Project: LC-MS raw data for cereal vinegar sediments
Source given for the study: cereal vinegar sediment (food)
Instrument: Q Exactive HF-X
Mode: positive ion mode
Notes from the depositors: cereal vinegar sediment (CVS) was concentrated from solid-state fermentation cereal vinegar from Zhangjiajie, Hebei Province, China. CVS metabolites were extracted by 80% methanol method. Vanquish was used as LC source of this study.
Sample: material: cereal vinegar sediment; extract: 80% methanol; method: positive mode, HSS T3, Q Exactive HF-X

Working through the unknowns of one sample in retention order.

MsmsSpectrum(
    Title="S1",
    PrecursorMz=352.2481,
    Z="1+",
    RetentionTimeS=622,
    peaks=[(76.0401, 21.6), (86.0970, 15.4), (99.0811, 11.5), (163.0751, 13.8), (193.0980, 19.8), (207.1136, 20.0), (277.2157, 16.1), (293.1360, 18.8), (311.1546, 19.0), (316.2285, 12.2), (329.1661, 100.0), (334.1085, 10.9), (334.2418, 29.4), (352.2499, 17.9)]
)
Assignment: Ion formula probably C20H34NO4+.

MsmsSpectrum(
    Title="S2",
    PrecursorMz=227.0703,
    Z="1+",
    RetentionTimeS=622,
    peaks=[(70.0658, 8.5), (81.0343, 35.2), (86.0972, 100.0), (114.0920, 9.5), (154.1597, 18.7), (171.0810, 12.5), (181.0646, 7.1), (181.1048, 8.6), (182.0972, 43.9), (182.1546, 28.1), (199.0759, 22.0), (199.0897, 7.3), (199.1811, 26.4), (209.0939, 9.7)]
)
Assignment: Losses from the precursor: CO to 199.0759. Small ions: 86.0972 C5H12N+, 81.0343 C5H5O+, 70.0658 C4H8N+. Possible markers: 86.0972 (leucine or isoleucine immonium). No confident formula. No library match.

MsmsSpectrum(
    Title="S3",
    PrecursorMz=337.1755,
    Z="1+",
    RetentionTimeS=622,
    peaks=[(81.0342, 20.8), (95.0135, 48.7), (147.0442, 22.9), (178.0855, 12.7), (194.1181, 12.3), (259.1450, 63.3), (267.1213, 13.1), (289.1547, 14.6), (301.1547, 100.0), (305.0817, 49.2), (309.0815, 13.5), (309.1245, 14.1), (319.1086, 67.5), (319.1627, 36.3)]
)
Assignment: Ion formula probably C17H25N2O5+.

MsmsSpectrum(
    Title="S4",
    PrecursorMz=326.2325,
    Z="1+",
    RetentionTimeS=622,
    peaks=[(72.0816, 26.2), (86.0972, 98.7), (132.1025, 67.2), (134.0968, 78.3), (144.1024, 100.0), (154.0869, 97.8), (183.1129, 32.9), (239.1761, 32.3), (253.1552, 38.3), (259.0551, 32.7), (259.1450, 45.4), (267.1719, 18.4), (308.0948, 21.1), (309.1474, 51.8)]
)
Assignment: C18H32NO4+; most likely C18H31NO4 as [M+H]+. No structure assigned.
Peak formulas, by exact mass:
  154.0869 = C8H12NO2+ loss of C10H20O2
  144.1024 = C7H14NO2+ loss of C11H18O2
  134.0968 = C9H12N+ loss of C9H20O4
  132.1025 = C6H14NO2+ loss of C12H18O2
  86.0972 = C5H12N+
  72.0816 = C4H10N+

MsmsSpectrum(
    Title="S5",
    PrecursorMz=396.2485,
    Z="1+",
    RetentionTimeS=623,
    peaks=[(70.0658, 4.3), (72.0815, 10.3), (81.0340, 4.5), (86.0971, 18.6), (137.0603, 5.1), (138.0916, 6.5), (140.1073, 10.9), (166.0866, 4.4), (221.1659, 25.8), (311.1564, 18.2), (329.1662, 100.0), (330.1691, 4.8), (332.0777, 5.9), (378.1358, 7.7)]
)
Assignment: Small ions: 140.1073 C8H14NO+, 86.0971 C5H12N+, 72.0815 C4H10N+. Possible markers: 86.0971 (leucine or isoleucine immonium). No confident formula. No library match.

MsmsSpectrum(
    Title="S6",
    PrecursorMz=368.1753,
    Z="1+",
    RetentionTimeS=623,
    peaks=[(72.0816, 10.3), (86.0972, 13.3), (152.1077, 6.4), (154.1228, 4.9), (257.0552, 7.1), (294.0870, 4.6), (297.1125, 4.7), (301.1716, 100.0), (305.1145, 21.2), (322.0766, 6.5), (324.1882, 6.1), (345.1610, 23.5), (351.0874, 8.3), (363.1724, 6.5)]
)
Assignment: Small ions: 152.1077 C9H14NO+, 86.0972 C5H12N+, 72.0816 C4H10N+. No confident formula. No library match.

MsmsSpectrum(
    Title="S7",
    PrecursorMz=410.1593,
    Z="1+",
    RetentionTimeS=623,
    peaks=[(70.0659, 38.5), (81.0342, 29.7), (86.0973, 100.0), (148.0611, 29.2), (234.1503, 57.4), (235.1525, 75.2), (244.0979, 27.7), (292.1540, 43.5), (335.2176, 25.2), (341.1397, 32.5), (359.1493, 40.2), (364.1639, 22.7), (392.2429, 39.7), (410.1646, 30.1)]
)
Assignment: Small ions: 148.0611 C5H10NO4+, 86.0973 C5H12N+, 81.0342 C5H5O+, 70.0659 C4H8N+. Possible markers: 86.0973 (leucine or isoleucine immonium), 70.0659 (proline immonium). No confident formula. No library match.

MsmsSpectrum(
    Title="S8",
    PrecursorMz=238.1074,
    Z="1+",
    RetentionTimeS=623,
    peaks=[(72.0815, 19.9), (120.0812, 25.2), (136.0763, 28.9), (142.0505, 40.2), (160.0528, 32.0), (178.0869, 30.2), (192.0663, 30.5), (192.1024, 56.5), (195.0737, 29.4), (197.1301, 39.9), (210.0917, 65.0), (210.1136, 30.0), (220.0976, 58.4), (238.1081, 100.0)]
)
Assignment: Ion formula C12H16NO4+; adduct and structure open.
Peak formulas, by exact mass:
  238.1081 = C12H16NO4+ (precursor)
  220.0976 = C12H14NO3+ loss of H2O
  210.1136 = C11H16NO3+ loss of CO
  192.1024 = C11H14NO2+ loss of CH2O2
  192.0663 = C10H10NO3+ loss of C2H6O
  178.0869 = C10H12NO2+ loss of C2H4O2
  160.0528 = C10H8O2+•
  142.0505 = C6H8NO3+ loss of C6H8O
  136.0763 = C8H10NO+ loss of C4H6O3
  120.0812 = C8H10N+ loss of C4H6O4
  72.0815 = C4H10N+ loss of C8H6O4

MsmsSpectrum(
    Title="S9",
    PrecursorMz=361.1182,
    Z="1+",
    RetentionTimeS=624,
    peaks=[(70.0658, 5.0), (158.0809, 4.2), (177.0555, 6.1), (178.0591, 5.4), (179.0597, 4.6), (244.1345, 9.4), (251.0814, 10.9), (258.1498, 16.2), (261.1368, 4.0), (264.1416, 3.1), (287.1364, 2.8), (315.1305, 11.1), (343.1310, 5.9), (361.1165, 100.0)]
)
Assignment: Small ions: 70.0658 C4H8N+. Possible markers: 70.0658 (proline immonium). No confident formula. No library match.

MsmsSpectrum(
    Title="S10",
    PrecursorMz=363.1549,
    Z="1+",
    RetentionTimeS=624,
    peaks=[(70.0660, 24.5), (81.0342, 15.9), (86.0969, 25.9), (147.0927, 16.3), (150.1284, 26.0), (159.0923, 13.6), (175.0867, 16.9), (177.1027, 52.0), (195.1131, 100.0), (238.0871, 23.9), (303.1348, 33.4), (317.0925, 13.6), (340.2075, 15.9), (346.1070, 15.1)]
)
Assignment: Ion formula probably C18H23N2O6+. Another ion of the same compound would help confirm this.
Peak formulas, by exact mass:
  303.1348 = C16H19N2O4+ loss of C2H4O2
  238.0871 = C15H12NO2+ loss of C3H11NO4
  195.1131 = C10H15N2O2+ loss of C8H8O4
  177.1027 = C10H13N2O+ loss of C8H10O5
  175.0867 = C10H11N2O+ loss of C8H12O5
  159.0923 = C10H11N2+
  150.1284 = C10H16N+
  147.0927 = C9H11N2+
  86.0969 = C5H12N+
  81.0342 = C5H5O+
  70.0660 = C4H8N+

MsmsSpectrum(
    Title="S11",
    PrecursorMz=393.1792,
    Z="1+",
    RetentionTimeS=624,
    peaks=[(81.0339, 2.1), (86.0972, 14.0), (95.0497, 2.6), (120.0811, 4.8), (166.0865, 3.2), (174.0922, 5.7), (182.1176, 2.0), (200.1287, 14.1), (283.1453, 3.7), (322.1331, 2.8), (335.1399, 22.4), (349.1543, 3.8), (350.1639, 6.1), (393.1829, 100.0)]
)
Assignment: Ion formula probably C23H25N2O4+.
Peak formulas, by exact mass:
  393.1829 = C23H25N2O4+ (precursor)
  350.1639 = C21H22N2O3+•
  335.1399 = C20H19N2O3+ loss of C3H6O
  322.1331 = C19H18N2O3+•
  283.1453 = C17H19N2O2+ loss of C6H6O2
  200.1287 = C10H18NO3+ loss of C13H7NO
  182.1176 = C10H16NO2+
  174.0922 = C11H12NO+
  166.0865 = C9H12NO2+
  120.0811 = C8H10N+
  95.0497 = C6H7O+
  86.0972 = C5H12N+
  81.0339 = C5H5O+

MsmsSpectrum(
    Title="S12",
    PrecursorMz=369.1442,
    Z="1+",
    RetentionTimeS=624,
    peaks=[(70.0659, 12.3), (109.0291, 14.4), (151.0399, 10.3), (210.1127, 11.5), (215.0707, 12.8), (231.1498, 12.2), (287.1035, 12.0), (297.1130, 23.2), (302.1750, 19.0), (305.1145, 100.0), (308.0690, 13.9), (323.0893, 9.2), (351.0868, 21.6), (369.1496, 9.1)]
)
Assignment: Ion formula probably C20H21N2O5+. The call may need more than this one scan.
Peak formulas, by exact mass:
  369.1496 = C20H21N2O5+ (precursor)
  308.0690 = C18H12O5+•
  305.1145 = C15H17N2O5+ loss of C5H4
  297.1130 = C18H17O4+ loss of C2H4N2O
  287.1035 = C15H15N2O4+ loss of C5H6O
  215.0707 = C13H11O3+ loss of C7H10N2O2
  210.1127 = C11H16NO3+ loss of C9H5NO2
  151.0399 = C8H7O3+
  109.0291 = C6H5O2+
  70.0659 = C4H8N+

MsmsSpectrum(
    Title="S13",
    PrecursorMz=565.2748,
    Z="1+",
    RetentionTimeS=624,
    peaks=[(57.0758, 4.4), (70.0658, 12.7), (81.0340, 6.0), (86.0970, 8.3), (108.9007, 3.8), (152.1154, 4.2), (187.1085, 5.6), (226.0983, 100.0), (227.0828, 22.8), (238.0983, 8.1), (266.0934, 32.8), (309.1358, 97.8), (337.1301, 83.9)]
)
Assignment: Small ions: 86.0970 C5H12N+, 81.0340 C5H5O+, 70.0658 C4H8N+. No confident formula. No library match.

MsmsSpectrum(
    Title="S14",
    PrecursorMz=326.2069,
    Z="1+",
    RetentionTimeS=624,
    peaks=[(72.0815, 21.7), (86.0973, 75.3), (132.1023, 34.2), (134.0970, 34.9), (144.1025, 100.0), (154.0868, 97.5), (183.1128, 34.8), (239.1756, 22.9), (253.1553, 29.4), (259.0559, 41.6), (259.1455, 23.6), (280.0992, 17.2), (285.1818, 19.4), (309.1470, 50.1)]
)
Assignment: Ion formula probably C16H28N3O4+. The call may need more than this one scan.
Structure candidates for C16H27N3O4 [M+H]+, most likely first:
  Leu-Pro-Pro, CC(C)CC(N)C(=O)N1CCCC1C(=O)N1CCCC1C(=O)O: 8%
  Ile-Pro-Pro, CCC(C)C(N)C(=O)N1CCCC1C(=O)N1CCCC1C(=O)O: 3%
  not listed: 89%
Peak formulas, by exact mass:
  285.1818 = C14H25N2O4+ loss of C2H3N
  259.1455 = C15H19N2O2+ loss of CH9NO2
  253.1553 = C13H21N2O3+ loss of C3H7NO
  239.1756 = C13H23N2O2+ loss of C3H5NO2
  183.1128 = C9H15N2O2+ loss of C7H13NO2
  154.0868 = C8H12NO2+ loss of C8H16N2O2
  144.1025 = C7H14NO2+ loss of C9H14N2O2
  134.0970 = C9H12N+ loss of C7H16N2O4
  132.1023 = C6H14NO2+ loss of C10H14N2O2
  86.0973 = C5H12N+
  72.0815 = C4H10N+

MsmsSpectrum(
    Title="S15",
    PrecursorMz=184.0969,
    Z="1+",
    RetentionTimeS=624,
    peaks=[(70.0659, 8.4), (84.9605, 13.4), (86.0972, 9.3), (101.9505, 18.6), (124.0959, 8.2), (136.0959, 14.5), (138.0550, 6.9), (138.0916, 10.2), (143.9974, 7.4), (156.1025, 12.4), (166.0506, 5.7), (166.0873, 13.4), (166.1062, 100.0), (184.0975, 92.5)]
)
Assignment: Ion formula C9H14NO3+; adduct and structure open. Another ion of the same compound would help confirm this.

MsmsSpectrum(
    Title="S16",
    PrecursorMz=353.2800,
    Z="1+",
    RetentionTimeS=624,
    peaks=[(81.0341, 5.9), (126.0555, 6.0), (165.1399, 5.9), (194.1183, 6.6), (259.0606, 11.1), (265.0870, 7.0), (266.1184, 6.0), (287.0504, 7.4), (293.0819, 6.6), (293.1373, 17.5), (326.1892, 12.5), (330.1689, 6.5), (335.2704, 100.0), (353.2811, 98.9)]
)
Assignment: Ion formula probably C20H37N2O3+.
Peak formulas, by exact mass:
  353.2811 = C20H37N2O3+ (precursor)
  335.2704 = C20H35N2O2+ loss of H2O
  194.1183 = C11H16NO2+ loss of C9H21NO
  165.1399 = C10H17N2+ loss of C10H20O3
  126.0555 = C6H8NO2+
  81.0341 = C5H5O+

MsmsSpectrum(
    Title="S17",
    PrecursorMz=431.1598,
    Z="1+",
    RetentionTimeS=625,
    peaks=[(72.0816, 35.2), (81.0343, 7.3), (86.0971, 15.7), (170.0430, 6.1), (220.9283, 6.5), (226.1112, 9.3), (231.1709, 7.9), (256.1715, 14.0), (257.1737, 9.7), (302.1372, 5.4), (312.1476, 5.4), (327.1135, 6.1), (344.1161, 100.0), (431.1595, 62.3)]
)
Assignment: Small ions: 86.0971 C5H12N+, 81.0343 C5H5O+, 72.0816 C4H10N+. Possible markers: 86.0971 (leucine or isoleucine immonium). No confident formula. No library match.

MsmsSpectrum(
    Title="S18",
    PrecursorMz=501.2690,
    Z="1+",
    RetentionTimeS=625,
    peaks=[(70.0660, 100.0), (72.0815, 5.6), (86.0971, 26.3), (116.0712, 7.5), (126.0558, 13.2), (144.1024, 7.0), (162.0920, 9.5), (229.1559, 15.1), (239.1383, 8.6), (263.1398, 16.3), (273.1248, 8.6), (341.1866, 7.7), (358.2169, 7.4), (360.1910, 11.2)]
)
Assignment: Small ions: 144.1024 C7H14NO2+, 126.0558 C6H8NO2+, 116.0712 C5H10NO2+, 86.0971 C5H12N+, 72.0815 C4H10N+, 70.0660 C4H8N+. Possible markers: 86.0971 (leucine or isoleucine immonium), 70.0660 (proline immonium). No confident formula. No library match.

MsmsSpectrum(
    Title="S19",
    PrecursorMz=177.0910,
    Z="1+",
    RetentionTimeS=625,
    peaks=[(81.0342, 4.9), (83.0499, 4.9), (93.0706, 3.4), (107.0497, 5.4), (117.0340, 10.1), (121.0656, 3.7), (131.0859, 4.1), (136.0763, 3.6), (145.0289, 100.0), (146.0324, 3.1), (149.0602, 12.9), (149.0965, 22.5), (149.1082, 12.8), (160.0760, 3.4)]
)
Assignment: Ion formula probably C11H13O2+.

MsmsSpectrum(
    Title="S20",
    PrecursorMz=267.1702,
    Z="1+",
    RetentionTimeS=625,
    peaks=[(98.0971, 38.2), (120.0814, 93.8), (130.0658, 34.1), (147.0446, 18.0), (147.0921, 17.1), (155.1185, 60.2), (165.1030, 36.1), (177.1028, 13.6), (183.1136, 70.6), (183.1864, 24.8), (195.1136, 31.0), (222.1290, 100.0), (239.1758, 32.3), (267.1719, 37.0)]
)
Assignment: Losses from the precursor: CO to 239.1758. Small ions: 165.1030 C9H13N2O+, 155.1185 C8H15N2O+, 147.0921 C9H11N2+, 120.0814 C8H10N+, 98.0971 C6H12N+. Possible markers: 120.0814 (phenylalanine immonium). No confident formula. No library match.

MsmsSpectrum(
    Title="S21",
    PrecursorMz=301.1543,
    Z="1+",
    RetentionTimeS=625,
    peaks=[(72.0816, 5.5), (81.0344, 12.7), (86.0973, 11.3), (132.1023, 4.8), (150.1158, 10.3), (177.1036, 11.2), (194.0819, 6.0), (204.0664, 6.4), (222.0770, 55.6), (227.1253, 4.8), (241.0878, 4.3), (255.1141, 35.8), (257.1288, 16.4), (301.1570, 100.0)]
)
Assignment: Ion formula probably C17H21N2O3+. Another ion of the same compound would help confirm this.
Peak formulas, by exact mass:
  301.1570 = C17H21N2O3+ (precursor)
  257.1288 = C15H17N2O2+ loss of C2H4O
  255.1141 = C15H15N2O2+ loss of C2H6O
  241.0878 = C15H13O3+ loss of C2H8N2
  204.0664 = C11H10NO3+ loss of C6H11N
  194.0819 = C10H12NO3+ loss of C7H9N
  177.1036 = C10H13N2O+ loss of C7H8O2
  150.1158 = C9H14N2+•
  132.1023 = C6H14NO2+ loss of C11H7NO
  86.0973 = C5H12N+
  81.0344 = C5H5O+
  72.0816 = C4H10N+

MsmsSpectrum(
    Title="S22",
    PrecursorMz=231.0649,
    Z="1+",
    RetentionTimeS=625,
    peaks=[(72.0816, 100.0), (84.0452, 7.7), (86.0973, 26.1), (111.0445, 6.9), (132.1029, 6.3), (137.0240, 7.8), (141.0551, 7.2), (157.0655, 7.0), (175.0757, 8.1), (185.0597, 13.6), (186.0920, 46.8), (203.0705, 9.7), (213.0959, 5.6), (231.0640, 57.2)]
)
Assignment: Losses from the precursor: CH2O2 to 185.0597. Small ions: 141.0551 C7H9O3+, 111.0445 C6H7O2+, 86.0973 C5H12N+, 84.0452 C4H6NO+, 72.0816 C4H10N+. Possible markers: 86.0973 (leucine or isoleucine immonium). No confident formula. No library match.

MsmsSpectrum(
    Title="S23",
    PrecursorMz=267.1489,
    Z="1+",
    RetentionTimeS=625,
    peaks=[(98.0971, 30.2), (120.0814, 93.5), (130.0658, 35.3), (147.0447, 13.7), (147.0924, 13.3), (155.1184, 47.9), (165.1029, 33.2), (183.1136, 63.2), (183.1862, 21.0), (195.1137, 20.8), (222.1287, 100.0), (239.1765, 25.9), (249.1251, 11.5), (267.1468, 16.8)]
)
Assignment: Losses from the precursor: CH3NO to 222.1287. Small ions: 165.1029 C9H13N2O+, 147.0924 C9H11N2+, 130.0658 C9H8N+, 120.0814 C8H10N+, 98.0971 C6H12N+. Possible markers: 130.0658 (indole methylene), 120.0814 (phenylalanine immonium). No confident formula. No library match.

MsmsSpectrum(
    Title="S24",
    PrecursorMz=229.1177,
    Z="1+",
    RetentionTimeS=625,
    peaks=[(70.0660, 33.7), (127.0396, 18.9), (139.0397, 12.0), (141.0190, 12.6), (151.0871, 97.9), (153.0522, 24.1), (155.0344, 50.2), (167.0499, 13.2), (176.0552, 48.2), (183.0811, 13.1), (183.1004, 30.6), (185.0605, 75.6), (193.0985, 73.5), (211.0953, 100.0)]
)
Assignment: C10H17N2O4+; most likely C10H16N2O4 as [M+H]+. No structure assigned. This scan alone may not settle the call.
Peak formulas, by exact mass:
  193.0985 = C10H13N2O2+ loss of 2 H2O
  155.0344 = C7H7O4+ loss of C3H10N2
  151.0871 = C8H11N2O+ loss of C2H6O3
  141.0190 = C6H5O4+ loss of C4H12N2
  139.0397 = C7H7O3+ loss of C3H10N2O
  127.0396 = C6H7O3+ loss of C4H10N2O
  70.0660 = C4H8N+ loss of C6H9NO4

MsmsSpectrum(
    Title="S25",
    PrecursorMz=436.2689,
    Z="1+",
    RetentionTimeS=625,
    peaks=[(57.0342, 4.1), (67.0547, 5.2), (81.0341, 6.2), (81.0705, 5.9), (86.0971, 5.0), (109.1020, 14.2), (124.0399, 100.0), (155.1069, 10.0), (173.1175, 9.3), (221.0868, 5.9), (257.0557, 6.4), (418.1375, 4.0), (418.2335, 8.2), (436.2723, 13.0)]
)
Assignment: Tentative formulas, best first: C24H38NO6+ 0.73. Under C24H38NO6+: fragment formulas: 173.1175 C9H17O3+, 155.1069 C9H15O2+, 109.1020 C8H13+, 81.0705 C6H9+, 81.0341 C5H5O+, 67.0547 C5H7+, 57.0342 C3H5O+. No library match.

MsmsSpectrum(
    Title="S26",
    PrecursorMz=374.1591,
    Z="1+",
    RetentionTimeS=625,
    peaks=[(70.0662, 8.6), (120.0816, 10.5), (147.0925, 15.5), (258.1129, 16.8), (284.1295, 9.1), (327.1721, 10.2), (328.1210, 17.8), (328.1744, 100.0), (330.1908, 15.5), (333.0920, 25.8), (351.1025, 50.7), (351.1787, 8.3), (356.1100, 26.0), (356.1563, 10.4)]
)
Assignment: Small ions: 147.0925 C9H11N2+, 120.0816 C8H10N+. No confident formula. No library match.

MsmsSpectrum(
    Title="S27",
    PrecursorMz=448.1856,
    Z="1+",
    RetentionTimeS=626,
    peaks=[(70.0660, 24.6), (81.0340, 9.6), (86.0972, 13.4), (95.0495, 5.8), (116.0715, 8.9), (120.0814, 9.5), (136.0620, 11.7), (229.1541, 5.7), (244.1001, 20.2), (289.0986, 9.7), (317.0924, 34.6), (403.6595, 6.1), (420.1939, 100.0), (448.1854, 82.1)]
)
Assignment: Losses from the precursor: CO to 420.1939. Small ions: 120.0814 C8H10N+, 116.0715 C5H10NO2+, 95.0495 C6H7O+, 86.0972 C5H12N+, 81.0340 C5H5O+, 70.0660 C4H8N+. Possible markers: 70.0660 (proline immonium). No confident formula. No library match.

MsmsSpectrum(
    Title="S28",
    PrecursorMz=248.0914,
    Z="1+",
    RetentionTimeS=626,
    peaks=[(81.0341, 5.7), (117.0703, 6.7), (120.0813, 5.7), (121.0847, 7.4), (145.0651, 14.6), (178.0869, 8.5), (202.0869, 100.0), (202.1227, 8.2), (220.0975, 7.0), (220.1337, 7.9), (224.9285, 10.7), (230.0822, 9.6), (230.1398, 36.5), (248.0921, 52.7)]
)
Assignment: C13H14NO4+; most likely C13H13NO4 as [M+H]+. No structure assigned.
Peak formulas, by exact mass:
  248.0921 = C13H14NO4+ (precursor)
  230.0822 = C13H12NO3+ loss of H2O
  220.0975 = C12H14NO3+ loss of CO
  202.0869 = C12H12NO2+ loss of CH2O2
  178.0869 = C10H12NO2+ loss of C3H2O2
  145.0651 = C10H9O+ loss of C3H5NO3
  120.0813 = C8H10N+ loss of C5H4O4
  117.0703 = C9H9+ loss of C4H5NO4
  81.0341 = C5H5O+ loss of C8H9NO3

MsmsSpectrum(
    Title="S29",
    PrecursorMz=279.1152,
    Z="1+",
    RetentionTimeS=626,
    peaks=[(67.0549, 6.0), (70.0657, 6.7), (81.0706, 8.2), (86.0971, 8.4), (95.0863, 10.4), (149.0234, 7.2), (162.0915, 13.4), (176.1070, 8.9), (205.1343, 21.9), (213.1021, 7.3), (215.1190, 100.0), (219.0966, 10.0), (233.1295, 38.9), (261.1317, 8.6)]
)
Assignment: Small ions: 95.0863 C7H11+, 86.0971 C5H12N+, 81.0706 C6H9+, 70.0657 C4H8N+, 67.0549 C5H7+. Tentative formulas, best first: C14H19N2O2S+ 0.15. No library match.
